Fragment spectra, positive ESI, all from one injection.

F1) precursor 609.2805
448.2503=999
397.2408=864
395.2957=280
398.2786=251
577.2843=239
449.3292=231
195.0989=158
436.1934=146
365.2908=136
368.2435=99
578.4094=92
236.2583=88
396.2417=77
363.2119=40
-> Best ion formula, uncertain: C33H41N2O9+. A better scan would help confirm this. tR 3097 s. Collision energy 35.

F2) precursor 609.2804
448.2203=999
397.3112=916
395.2374=253
449.1948=230
577.2512=211 = C32H37N2O8+ (CH4O lost)
398.3140=196
195.0878=193 = C7H15O6+
365.2531=140
436.2047=129
368.1633=119 = C25H22NO2+
396.3628=104
578.2373=82 = C32H36NO9+ (CH5N lost)
236.2628=81
591.3348=43
-> [M+H]+ of C33H40N2O9; best candidate, uncertain: Reserpine, COC(=O)C1C2CC3c4[nH]c5cc(OC)ccc5c4CCN3CC2CC(OC(=O)c2cc(OC)c(OC)c(OC)c2)C1OC. A better scan would help confirm this. tR 3099 s. Collision energy 35.
Candidates for C33H40N2O9 [M+H]+, with the chance of each: Reserpine, COC(=O)C1C2CC3c4[nH]c5cc(OC)ccc5c4CCN3CC2CC(OC(=O)c2cc(OC)c(OC)c(OC)c2)C1OC: 51%; Methoserpidine, COC(=O)C1C2CC3c4[nH]c5ccc(OC)cc5c4CCN3CC2CC(OC(=O)c2cc(OC)c(OC)c(OC)c2)C1OC: 11%; not listed: 38%

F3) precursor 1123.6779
1065.5942=999 = C56H82N8NaO11+ (C4H10 lost)
1066.6663=613
1105.6550=237
1106.6964=167
994.5549=76
1067.6931=67
995.6243=52
1037.6372=43
1038.5858=34
1095.6006=31
863.5181=27
1096.6123=21
-> Ion C60H92N8NaO11+, likely [M+Na]+ of C60H92N8O11; structure open. A better scan would help confirm this. tR 3100 s. Collision energy 35.
Candidates for C60H92N8O11 [M+Na]+, with the chance of each: Aureobasidin A, CCC(C)C1NC(=O)C2CCCN2C(=O)C(Cc2ccccc2)N(C)C(=O)C(Cc2ccccc2)NC(=O)C(C(C)C)N(C)C(=O)C(C(C)CC)OC(=O)C(C(C)(C)O)N(C)C(=O)C(CC(C)C)NC(=O)C(C(C)C)N(C)C1=O: 29%; not listed: 71%

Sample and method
Species named by the depositors: Cucurbita maxima
MS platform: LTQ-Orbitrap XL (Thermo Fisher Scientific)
Run details: isolate: KDRI2022_SE67_CM0001; treatment: boiled; tissue: fruit
Title: LC-MS analysis of boiled squash
